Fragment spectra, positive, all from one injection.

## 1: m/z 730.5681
730.569 | 3 <precursor>
713.541 | 3
447.347 | 4
343.320 | 3
299.294 | 5 <C19H39O2+>
221.138 | 3
177.112 | 18 <C8H17O4+>
175.133 | 3
175.096 | 2
173.117 | 2
134.089 | 3
133.086 | 55 <C6H13O3+>
131.071 | 4 <C6H11O3+>
117.091 | 15 <C6H13O2+>
115.076 | 5 <C6H11O2+>
111.117 | 3
99.081 | 2
97.102 | 6 <C7H13+>
97.065 | 2
90.063 | 4
89.060 | 100 <C4H9O2+>
87.045 | 14 <C4H7O2+>
85.102 | 17 <C6H13+>
83.086 | 5 <C6H11+>
ID: Tentatively CCCCCCCCCCCCCCCOCCOCCOCCOCCOCCOCCOCCOCCOCCOCCOCCO or a related isomer (C37H76O12, [M+NH4]+). RT 5.9 min.
Candidates for C37H76O12 [M+NH4]+, with the chance of each: CCCCCCCCCCCCCCCOCCOCCOCCOCCOCCOCCOCCOCCOCCOCCOCCO, p=0.41; none of these, p=0.59

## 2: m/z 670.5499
670.548 | 12 <precursor>
447.346 | 9
293.233 | 8 <C15H33O5+>
283.263 | 12 <C18H35O2+>
275.222 | 10 <C15H31O4+>
221.175 | 11 <C11H25O4+>
203.164 | 24 <C11H23O3+>
177.112 | 13
175.133 | 6 <C9H19O3+>
149.117 | 31 <C7H17O3+>
145.122 | 21 <C8H17O2+>
143.107 | 7 <C8H15O2+>
133.086 | 38
132.110 | 8
131.107 | 100 <C7H15O2+>
131.072 | 7
129.093 | 13
117.091 | 19 <C6H13O2+>
115.076 | 12 <C6H11O2+>
110.073 | 9
109.103 | 8
97.102 | 6 <C7H13+>
95.086 | 8 <C7H11+>
89.060 | 73
87.045 | 53 <C4H7O2+>
85.102 | 14 <C6H13+>
85.077 | 9
83.086 | 7 <C6H11+>
ID: Ion formula probably C35H76NO10+. A better scan would help confirm this. RT 5.9 min.

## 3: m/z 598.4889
582.466 | 3
581.461 | 7 <C31H65O9+ (loss of NH3)>
371.227 | 7 <C16H35O9+>
343.321 | 3
327.201 | 2
299.294 | 5 <C19H39O2+>
221.138 | 3
177.112 | 18
134.089 | 4
133.086 | 56
117.091 | 7 <C6H13O2+>
111.117 | 3
110.072 | 3
101.060 | 3
97.102 | 6 <C7H13+>
90.063 | 5
89.060 | 100
87.045 | 6 <C4H7O2+>
85.102 | 16 <C6H13+>
83.086 | 4
ID: Tentatively CCCCCCCCCCCCCCCOCCOCCOCCOCCOCCOCCOCCOCCO or a related isomer (C31H64O9, [M+NH4]+). Class: Organooxygen compounds. RT 5.9 min.
Candidates for C31H64O9 [M+NH4]+, with the chance of each: CCCCCCCCCCCCCCCOCCOCCOCCOCCOCCOCCOCCOCCO, p=0.68; none of these, p=0.32

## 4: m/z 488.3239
455.373 | 10
392.344 | 15
391.341 | 50 <C22H47O5+ (loss of H3NO3S)>
313.273 | 9 <C19H37O3+>
217.143 | 6 <C11H21O4+>
196.126 | 11
195.123 | 100 <C8H19O5+>
177.112 | 11 <C8H17O4+>
151.096 | 8 <C6H15O4+>
134.089 | 3
133.086 | 43 <C6H13O3+>
125.096 | 3
109.102 | 2
107.071 | 8 <C4H11O3+>
97.102 | 4 <C7H13+>
95.086 | 4
90.064 | 4
89.060 | 78 <C4H9O2+>
85.102 | 12 <C6H13+>
85.076 | 3
83.086 | 3
81.070 | 2
ID: [M+NH4]+ of C22H46O8S; probably CCCCCCCCCCCCCCOCCOCCOCCOCCOS(=O)(=O)O or a near isomer. RT 5.9 min.
Candidates for C22H46O8S [M+NH4]+, with the chance of each: CCCCCCCCCCCCCCOCCOCCOCCOCCOS(=O)(=O)O, p=0.72; none of these, p=0.28

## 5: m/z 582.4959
582.496 | 24 <precursor>
538.440 | 8
537.436 | 14 <C29H61O8+ (loss of C2H7N)>
458.362 | 7
457.350 | 20
447.356 | 4
327.201 | 13 <C14H31O8+>
299.300 | 6
283.263 | 13 <C18H35O2+>
221.141 | 6
177.112 | 22
140.120 | 5
140.083 | 4
133.086 | 72
117.091 | 10 <C6H13O2+>
113.109 | 5
112.087 | 51
111.093 | 8
110.072 | 26
101.061 | 4
97.102 | 8 <C7H13+>
95.087 | 5
89.060 | 100
87.045 | 61 <C4H7O2+>
85.103 | 20
85.077 | 7
83.087 | 7
81.070 | 6 <C6H9+>
ID: Ion formula probably C31H68NO8+. A better scan would help confirm this. RT 5.9 min.
Candidates for C31H64O8 [M+NH4]+, with the chance of each: CCCCCCCCCCCCCCCCCOCCOCCOCCOCCOCCOCCOCCO, p=0.29; none of these, p=0.71

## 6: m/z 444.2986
348.319 | 20
347.315 | 71 <C20H43O4+ (loss of H3NO3S)>
285.278 | 3
152.100 | 7
151.096 | 99 <C6H15O4+>
134.089 | 2
133.086 | 32 <C6H13O3+>
107.071 | 6 <C4H11O3+>
97.102 | 3
90.063 | 5
89.060 | 100 <C4H9O2+>
85.102 | 15 <C6H13+>
83.086 | 2
ID: [M+NH4]+ of C20H42O7S; probably 2-[2-(2-tetradecoxyethoxy)ethoxy]ethyl hydrogen sulfate, CCCCCCCCCCCCCCOCCOCCOCCOS(=O)(=O)O or a near isomer. Class: Organic sulfuric acids and derivatives. RT 5.9 min.
Candidates for C20H42O7S [M+NH4]+, with the chance of each: 2-[2-(2-tetradecoxyethoxy)ethoxy]ethyl hydrogen sulfate, CCCCCCCCCCCCCCOCCOCCOCCOS(=O)(=O)O, p=0.72; none of these, p=0.28

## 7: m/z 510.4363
494.413 | 6
493.410 | 15 <C27H57O7+ (loss of NH3)>
447.346 | 2
299.294 | 5
284.178 | 3
283.175 | 17 <C12H27O7+>
239.149 | 3
195.123 | 3
177.112 | 17
134.089 | 4
133.086 | 55
117.091 | 3
111.117 | 3
97.102 | 6 <C7H13+>
90.063 | 5
89.060 | 100
87.045 | 3
85.102 | 17 <C6H13+>
85.077 | 6
83.086 | 4
ID: Tentatively CCCCCCCCCCCCCCCOCCOCCOCCOCCOCCOCCO or a related isomer (C27H56O7, [M+NH4]+). RT 5.9 min.
Candidates for C27H56O7 [M+NH4]+, with the chance of each: CCCCCCCCCCCCCCCOCCOCCOCCOCCOCCOCCO, p=0.51; none of these, p=0.49

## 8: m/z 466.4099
450.387 | 9
449.383 | 22 <C25H53O6+ (loss of NH3)>
447.347 | 2
299.294 | 3
240.152 | 3
239.149 | 28 <C10H23O6+>
195.123 | 4 <C8H19O5+>
177.112 | 12
151.096 | 4 <C6H15O4+>
134.089 | 4
133.086 | 60
117.091 | 2
111.117 | 2
107.071 | 3
97.102 | 5 <C7H13+>
90.063 | 5
89.060 | 100
85.102 | 16 <C6H13+>
83.086 | 3
ID: Tentatively CCCCCCCCCCCCCCCOCCOCCOCCOCCOCCO or a related isomer (C25H52O6, [M+NH4]+). RT 5.9 min.
Candidates for C25H52O6 [M+NH4]+, with the chance of each: CCCCCCCCCCCCCCCOCCOCCOCCOCCOCCO, p=0.54; none of these, p=0.46

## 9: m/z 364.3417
348.319 | 6
347.315 | 19 <C20H43O4+ (loss of NH3)>
152.100 | 6
151.096 | 69 <C6H15O4+>
134.089 | 2
133.086 | 29
107.071 | 7 <C4H11O3+>
97.102 | 3
90.063 | 5
89.060 | 100
85.102 | 16 <C6H13+>
83.086 | 2
ID: Tentatively 2-[2-(2-tetradecoxyethoxy)ethoxy]ethanol, CCCCCCCCCCCCCCOCCOCCOCCO or a related isomer (C20H42O4, [M+NH4]+). RT 5.9 min.
Candidates for C20H42O4 [M+NH4]+, with the chance of each: 2-[2-(2-tetradecoxyethoxy)ethoxy]ethanol, CCCCCCCCCCCCCCOCCOCCOCCO, p=0.61; none of these, p=0.39

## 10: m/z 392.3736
392.378 | 4 <precursor>
377.333 | 5
348.323 | 3
347.316 | 16 <C20H43O4+ (loss of C2H7N)>
347.195 | 9
330.183 | 2
329.176 | 16
309.155 | 3
269.247 | 10
195.125 | 20
177.114 | 3
168.039 | 3
167.036 | 7
152.102 | 5
151.096 | 39 <C6H15O4+>
150.027 | 31
149.023 | 82
134.091 | 5
133.086 | 35
109.102 | 2
107.072 | 7
99.118 | 2
97.102 | 5
95.087 | 2
90.064 | 8
89.060 | 100
87.045 | 8
85.102 | 18 <C6H13+>
ID: C22H50NO4+; most likely C22H46O4 as [M+NH4]+. No structure assigned. RT 5.9 min.
Candidates for C22H46O4 [M+NH4]+, with the chance of each: 2-[2-(2-hexadecoxyethoxy)ethoxy]ethanol, CCCCCCCCCCCCCCCCOCCOCCOCCO, p=0.41; none of these, p=0.59

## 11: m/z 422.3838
406.361 | 10
405.358 | 25 <C23H49O5+ (loss of NH3)>
299.295 | 3
196.126 | 4
195.123 | 45 <C8H19O5+>
180.989 | 6
177.112 | 9
151.096 | 7 <C6H15O4+>
134.089 | 3
133.086 | 43
111.117 | 2
107.071 | 7 <C4H11O3+>
97.102 | 4
90.063 | 5
89.060 | 100
87.045 | 3
85.102 | 16 <C6H13+>
83.086 | 3
ID: Tentatively 2-[2-[2-(2-pentadecoxyethoxy)ethoxy]ethoxy]ethanol, CCCCCCCCCCCCCCCOCCOCCOCCOCCO or a related isomer (C23H48O5, [M+NH4]+). RT 5.9 min.
Candidates for C23H48O5 [M+NH4]+, with the chance of each: 2-[2-[2-(2-pentadecoxyethoxy)ethoxy]ethoxy]ethanol, CCCCCCCCCCCCCCCOCCOCCOCCOCCO, p=0.53; none of these, p=0.47

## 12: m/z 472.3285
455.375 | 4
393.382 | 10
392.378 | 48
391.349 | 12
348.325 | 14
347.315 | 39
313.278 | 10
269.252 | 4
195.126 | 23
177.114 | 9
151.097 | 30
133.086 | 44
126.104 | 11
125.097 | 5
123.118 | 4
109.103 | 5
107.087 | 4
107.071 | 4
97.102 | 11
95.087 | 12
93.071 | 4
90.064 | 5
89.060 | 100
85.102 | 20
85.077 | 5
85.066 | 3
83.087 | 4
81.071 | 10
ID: By mass alone: 89.060 C4H9O2+, 85.102 C6H13+. Often a marker: 89.060 (polyethylene glycol unit); isomers are possible. No formula scored well. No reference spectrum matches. RT 5.9 min.

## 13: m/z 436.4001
436.400 | 10 <precursor>
421.358 | 3
392.345 | 19
391.342 | 52 <C22H47O5+ (loss of C2H7N)>
285.283 | 3
269.252 | 3
239.152 | 4
196.129 | 4
195.123 | 36 <C8H19O5+>
177.112 | 10
151.096 | 7 <C6H15O4+>
134.091 | 4
133.086 | 52
109.103 | 3
107.071 | 7 <C4H11O3+>
99.118 | 2
97.102 | 3
95.087 | 2
90.064 | 8
89.060 | 100
87.045 | 4
85.102 | 19 <C6H13+>
83.087 | 3
ID: Tentatively 2-[2-[2-(2-hexadecoxyethoxy)ethoxy]ethoxy]ethanol, CCCCCCCCCCCCCCCCOCCOCCOCCOCCO or a related isomer (C24H50O5, [M+NH4]+). RT 6.0 min.
Candidates for C24H50O5 [M+NH4]+, with the chance of each: 2-[2-[2-(2-hexadecoxyethoxy)ethoxy]ethoxy]ethanol, CCCCCCCCCCCCCCCCOCCOCCOCCOCCO, p=0.51; none of these, p=0.49

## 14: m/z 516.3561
438.414 | 3
437.403 | 20
436.400 | 62
436.345 | 2
393.348 | 5
392.352 | 30
391.341 | 100 <C22H47O5+>
285.284 | 3
269.252 | 4
196.126 | 4
195.123 | 25 <C8H19O5+>
177.112 | 7 <C8H17O4+>
151.097 | 4
134.090 | 3
133.086 | 24 <C6H13O3+>
126.103 | 5
107.072 | 2
97.103 | 2
90.064 | 3
89.060 | 47 <C4H9O2+>
85.102 | 6 <C6H13+>
85.077 | 3
ID: Ion formula probably C24H54NO8S+. This spectrum alone may not be enough to confirm it. RT 6.0 min.

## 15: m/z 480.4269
480.425 | 20 <precursor>
465.386 | 3
436.371 | 15
435.368 | 51 <C24H51O6+ (loss of C2H7N)>
401.234 | 10
285.278 | 5
283.179 | 3
269.251 | 5
240.156 | 4
239.149 | 28 <C10H23O6+>
195.125 | 4
177.112 | 16
151.097 | 5 <C6H15O4+>
134.091 | 5
133.086 | 62
111.118 | 3
107.072 | 4
97.103 | 5
90.065 | 5
89.060 | 100
87.045 | 6
85.102 | 17 <C6H13+>
83.087 | 4
ID: Tentatively 2-[2-[2-[2-(2-hexadecoxyethoxy)ethoxy]ethoxy]ethoxy]ethanol, CCCCCCCCCCCCCCCCOCCOCCOCCOCCOCCO or a related isomer (C26H54O6, [M+NH4]+). RT 6.0 min.
Candidates for C26H54O6 [M+NH4]+, with the chance of each: 2-[2-[2-[2-(2-hexadecoxyethoxy)ethoxy]ethoxy]ethoxy]ethanol, CCCCCCCCCCCCCCCCOCCOCCOCCOCCOCCO, p=0.58; none of these, p=0.42

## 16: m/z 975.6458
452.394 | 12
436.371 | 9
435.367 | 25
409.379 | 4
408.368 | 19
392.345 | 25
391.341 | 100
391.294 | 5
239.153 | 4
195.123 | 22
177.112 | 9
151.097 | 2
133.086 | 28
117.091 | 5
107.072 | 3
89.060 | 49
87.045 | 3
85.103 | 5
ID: By mass alone: 117.091 C6H13O2+, 89.060 C4H9O2+. Often a marker: 89.060 (polyethylene glycol unit); isomers are possible. No formula scored well. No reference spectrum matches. RT 6.0 min.

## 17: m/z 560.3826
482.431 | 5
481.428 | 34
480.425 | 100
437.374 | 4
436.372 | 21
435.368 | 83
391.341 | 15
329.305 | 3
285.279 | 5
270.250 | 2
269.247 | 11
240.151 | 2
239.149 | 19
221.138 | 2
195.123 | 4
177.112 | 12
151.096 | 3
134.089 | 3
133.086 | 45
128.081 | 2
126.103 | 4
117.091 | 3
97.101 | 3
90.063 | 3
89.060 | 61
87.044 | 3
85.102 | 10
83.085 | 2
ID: Losses from the precursor: SO3 to 480.425. By mass alone: 89.060 C4H9O2+, 85.102 C6H13+. Often a marker: 89.060 (polyethylene glycol unit); isomers are possible. No formula scored well. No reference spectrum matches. RT 6.0 min.

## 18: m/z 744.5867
744.597 | 4
447.347 | 5
357.341 | 3
313.315 | 5
233.178 | 4
221.142 | 5
177.112 | 19 <C8H17O4+>
175.133 | 9 <C9H19O3+>
173.119 | 4
157.124 | 4
133.086 | 63 <C6H13O3+>
131.070 | 6 <C6H11O3+>
126.103 | 7
117.091 | 34 <C6H13O2+>
115.077 | 16
113.061 | 4
111.118 | 4
101.098 | 4
101.060 | 9 <C5H9O2+>
99.081 | 5 <C6H11O+>
97.102 | 9 <C7H13+>
97.066 | 5
90.064 | 4
89.060 | 100 <C4H9O2+>
87.045 | 23 <C4H7O2+>
85.102 | 21 <C6H13+>
85.077 | 4
83.086 | 6 <C6H11+>
ID: Tentatively CCCCCCCCCCCCCCCCOCCOCCOCCOCCOCCOCCOCCOCCOCCOCCOCCO or a related isomer (C38H78O12, [M+NH4]+). RT 6.0 min.
Candidates for C38H78O12 [M+NH4]+, with the chance of each: CCCCCCCCCCCCCCCCOCCOCCOCCOCCOCCOCCOCCOCCOCCOCCOCCO, p=0.60; none of these, p=0.40

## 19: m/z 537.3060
459.355 | 4
458.353 | 32
457.350 | 100 <C24H50NaO6+ (loss of SO3)>
413.323 | 13 <C22H46NaO5+>
177.112 | 2
133.086 | 5 <C6H13O3+>
89.060 | 9 <C4H9O2+>
87.045 | 5 <C4H7O2+>
ID: [M+Na]+ of C24H50O9S; probably CCCCCCCCCCCCCCOCCOCCOCCOCCOCCOS(=O)(=O)O or a near isomer. RT 6.0 min.
Candidates for C24H50O9S [M+Na]+, with the chance of each: CCCCCCCCCCCCCCOCCOCCOCCOCCOCCOS(=O)(=O)O, p=0.72; none of these, p=0.28

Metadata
Listed for the study as a whole: Homo sapiens, environmental samples
Mass spectrometer: Orbitrap (Q-Exactive)
Preparation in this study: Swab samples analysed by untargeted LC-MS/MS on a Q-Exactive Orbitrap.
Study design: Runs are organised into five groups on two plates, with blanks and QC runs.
Sample: material: swab
